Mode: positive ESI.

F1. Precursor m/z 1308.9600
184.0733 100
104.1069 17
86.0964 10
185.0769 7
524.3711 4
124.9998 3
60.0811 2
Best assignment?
Small ions: 104.1069 C5H14NO+, 86.0964 C5H12N+. RT = 5.4 min

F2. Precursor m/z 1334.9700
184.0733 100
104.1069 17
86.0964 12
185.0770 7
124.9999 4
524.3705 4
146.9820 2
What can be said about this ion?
Small ions: 104.1069 C5H14NO+, 86.0964 C5H12N+. RT = 5.4 min

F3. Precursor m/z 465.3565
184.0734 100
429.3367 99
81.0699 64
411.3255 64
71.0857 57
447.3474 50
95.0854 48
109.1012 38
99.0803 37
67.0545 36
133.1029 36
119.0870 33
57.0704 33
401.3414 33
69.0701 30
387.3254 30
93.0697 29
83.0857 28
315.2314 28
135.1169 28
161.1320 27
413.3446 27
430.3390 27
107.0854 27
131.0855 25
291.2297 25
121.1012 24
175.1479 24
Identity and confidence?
Losses from the precursor: H2O to 447.3474, 2 H2O to 429.3367, 3 H2O to 411.3255, CH2O2 + H2O to 401.3414. Small ions: 161.1320 C12H17+, 135.1169 C10H15+, 131.0855 C10H11+, 121.1012 C9H13+, 109.1012 C8H13+, 107.0854 C8H11+, 95.0854 C7H11+, 93.0697 C7H9+, 83.0857 C6H11+, 81.0699 C6H9+, 71.0857 C5H11+, 69.0701 C5H9+, 67.0545 C5H7+, 57.0704 C4H9+. RT = 5.4 min

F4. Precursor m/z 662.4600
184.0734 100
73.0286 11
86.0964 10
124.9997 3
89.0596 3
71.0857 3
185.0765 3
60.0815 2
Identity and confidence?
Small ions: 86.0964 C5H12N+, 73.0286 C3H5O2+. RT = 5.5 min

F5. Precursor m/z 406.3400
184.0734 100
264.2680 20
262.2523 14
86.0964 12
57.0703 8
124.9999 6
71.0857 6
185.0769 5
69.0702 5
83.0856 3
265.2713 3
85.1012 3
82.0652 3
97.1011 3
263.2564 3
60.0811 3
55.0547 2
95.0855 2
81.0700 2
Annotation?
Small ions: 86.0964 C5H12N+, 71.0857 C5H11+, 69.0702 C5H9+, 57.0703 C4H9+. RT = 5.5 min

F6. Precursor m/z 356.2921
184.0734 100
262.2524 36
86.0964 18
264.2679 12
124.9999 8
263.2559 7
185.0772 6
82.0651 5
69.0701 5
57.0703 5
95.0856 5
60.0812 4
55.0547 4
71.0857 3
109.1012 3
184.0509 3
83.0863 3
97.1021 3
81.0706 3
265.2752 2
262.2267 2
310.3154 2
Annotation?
Small ions: 86.0964 C5H12N+, 82.0651 C5H8N+. RT = 5.6 min

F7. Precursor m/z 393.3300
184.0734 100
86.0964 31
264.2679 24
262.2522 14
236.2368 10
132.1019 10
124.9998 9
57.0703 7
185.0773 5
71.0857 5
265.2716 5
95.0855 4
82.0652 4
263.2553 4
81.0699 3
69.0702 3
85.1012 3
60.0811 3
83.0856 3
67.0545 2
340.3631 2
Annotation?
Small ions: 86.0964 C5H12N+, 71.0857 C5H11+, 57.0703 C4H9+. RT = 5.6 min

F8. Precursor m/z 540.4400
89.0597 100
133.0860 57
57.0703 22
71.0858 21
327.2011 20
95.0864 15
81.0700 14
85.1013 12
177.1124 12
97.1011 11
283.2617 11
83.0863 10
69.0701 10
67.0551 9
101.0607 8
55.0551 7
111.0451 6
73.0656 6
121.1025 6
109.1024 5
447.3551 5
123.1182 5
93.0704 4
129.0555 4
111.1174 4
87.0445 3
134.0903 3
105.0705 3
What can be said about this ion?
Small ions: 111.0451 C6H7O2+, 101.0607 C5H9O2+, 97.1011 C7H13+, 95.0864 C7H11+, 89.0597 C4H9O2+, 85.1013 C6H13+, 83.0863 C6H11+, 81.0700 C6H9+, 73.0656 C4H9O+, 71.0858 C5H11+, 69.0701 C5H9+, 67.0551 C5H7+, 57.0703 C4H9+, 55.0551 C4H7+. RT = 5.6 min

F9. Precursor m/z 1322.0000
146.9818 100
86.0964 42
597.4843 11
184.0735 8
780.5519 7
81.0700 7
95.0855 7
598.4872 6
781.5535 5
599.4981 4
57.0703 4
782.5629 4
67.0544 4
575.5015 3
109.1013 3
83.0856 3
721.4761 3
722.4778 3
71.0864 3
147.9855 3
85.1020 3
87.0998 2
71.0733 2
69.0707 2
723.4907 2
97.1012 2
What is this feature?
Small ions: 95.0855 C7H11+, 86.0964 C5H12N+, 81.0700 C6H9+. RT = 5.7 min

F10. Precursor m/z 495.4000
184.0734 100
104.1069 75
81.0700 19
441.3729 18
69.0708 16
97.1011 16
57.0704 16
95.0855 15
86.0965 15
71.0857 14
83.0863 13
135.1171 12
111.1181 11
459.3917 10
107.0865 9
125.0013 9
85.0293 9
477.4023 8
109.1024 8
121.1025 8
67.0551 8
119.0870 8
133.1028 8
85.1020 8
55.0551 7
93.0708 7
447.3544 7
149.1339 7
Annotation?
Small ions: 135.1171 C10H15+, 107.0865 C8H11+, 104.1069 C5H14NO+, 97.1011 C7H13+, 95.0855 C7H11+, 93.0708 C7H9+, 86.0965 C5H12N+, 85.1020 C6H13+, 85.0293 C4H5O2+, 83.0863 C6H11+, 81.0700 C6H9+, 71.0857 C5H11+, 69.0708 C5H9+, 67.0551 C5H7+, 57.0704 C4H9+, 55.0551 C4H7+. RT = 5.7 min

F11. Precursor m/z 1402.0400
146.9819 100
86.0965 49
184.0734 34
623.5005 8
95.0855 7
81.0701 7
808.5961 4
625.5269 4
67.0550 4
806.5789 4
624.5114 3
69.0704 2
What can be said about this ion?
Small ions: 95.0855 C7H11+, 86.0965 C5H12N+, 81.0701 C6H9+. RT = 5.8 min

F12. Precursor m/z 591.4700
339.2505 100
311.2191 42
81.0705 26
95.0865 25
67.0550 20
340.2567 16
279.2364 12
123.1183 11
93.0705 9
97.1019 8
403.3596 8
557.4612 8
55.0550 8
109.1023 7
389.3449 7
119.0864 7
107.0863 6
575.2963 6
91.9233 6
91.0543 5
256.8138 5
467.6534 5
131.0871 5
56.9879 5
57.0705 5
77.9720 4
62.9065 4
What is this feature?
Small ions: 119.0864 C9H11+, 109.1023 C8H13+, 107.0863 C8H11+, 97.1019 C7H13+, 95.0865 C7H11+, 93.0705 C7H9+, 91.0543 C7H7+, 81.0705 C6H9+, 67.0550 C5H7+, 55.0550 C4H7+. RT = 5.8 min

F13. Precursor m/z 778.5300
146.9818 100 C2H5NaO4P+
86.0964 45 C5H12N+
597.4849 22
184.0734 16
95.0854 10 C7H11+
81.0700 10 C6H9+
721.4774 9 C39H71NaO8P+ loss of C3H7N
575.5032 6
67.0545 6 C5H7+
57.0703 5 C4H9+
71.0857 5 C5H11+
109.1012 5 C8H13+
83.0856 4
69.0702 3
71.0732 3
85.1012 3
93.0698 2
123.1168 2
97.1011 2
What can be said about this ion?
A weak lead: PC 34:3, C42H78NO8P, [M+Na]+. This scan alone may not settle the call. Confidence 0.52. RT = 5.9 min

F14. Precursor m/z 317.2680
97.1022 100 C7H13+
81.0706 97 C6H9+
95.0863 96 C7H11+
109.1025 91
69.0706 81 C5H9+
83.0863 74 C6H11+
71.0863 72 C5H11+
57.0707 70 C4H9+
123.1179 63 C9H15+
147.1186 28
85.1021 27 C6H13+
55.0549 25 C4H7+
133.1025 24
67.0549 22 C5H7+
113.0603 21 C6H9O2+
263.2391 21
141.1280 20 C9H17O+
111.1177 19 C8H15+
93.0704 19 C7H9+
111.0811 19 C7H11O+
206.9389 18
155.1438 17 C10H19O+
194.7944 16
137.0974 15
81.0666 15
149.1341 15
What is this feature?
Ion C18H37O4+, likely [M+H]+ of C18H36O4; structure open. Likely class: Fatty Acyls. Confidence 1.00. RT = 6.0 min.
Possible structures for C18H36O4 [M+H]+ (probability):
9,10-Dihydroxystearic acid, CCCCCCCCC(O)C(O)CCCCCCCC(=O)O (0.20)
7,8-dihydroxy stearic acid, CCCCCCCCCCC(O)C(O)CCCCCC(=O)O (0.03)
2,9-dihydroxyoctadecanoic acid, CCCCCCCCCC(O)CCCCCCC(O)C(=O)O (0.03)
other (0.74)

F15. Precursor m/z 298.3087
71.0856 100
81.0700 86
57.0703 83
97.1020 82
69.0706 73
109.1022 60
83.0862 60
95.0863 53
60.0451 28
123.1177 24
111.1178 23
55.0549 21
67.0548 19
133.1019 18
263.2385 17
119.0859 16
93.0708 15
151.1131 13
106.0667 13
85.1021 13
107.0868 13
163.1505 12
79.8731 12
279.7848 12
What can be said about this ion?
Ranked ion formulas (unconfirmed): C19H40NO+ (90% of fragment height). Small ions: 97.1020 C7H13+, 95.0863 C7H11+, 93.0708 C7H9+, 85.1021 C6H13+, 83.0862 C6H11+, 81.0700 C6H9+, 71.0856 C5H11+, 69.0706 C5H9+, 67.0548 C5H7+, 60.0451 C2H6NO+, 57.0703 C4H9+, 55.0549 C4H7+. RT = 6.0 min

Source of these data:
Species: Homo sapiens
MS platform: Q Exactive
Preparation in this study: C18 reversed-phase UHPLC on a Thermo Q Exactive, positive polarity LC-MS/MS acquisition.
Method: C18 RP-UHPLC, positive mode, Q Exactive
Material: blood plasma
Data set: ONR HumanStudy
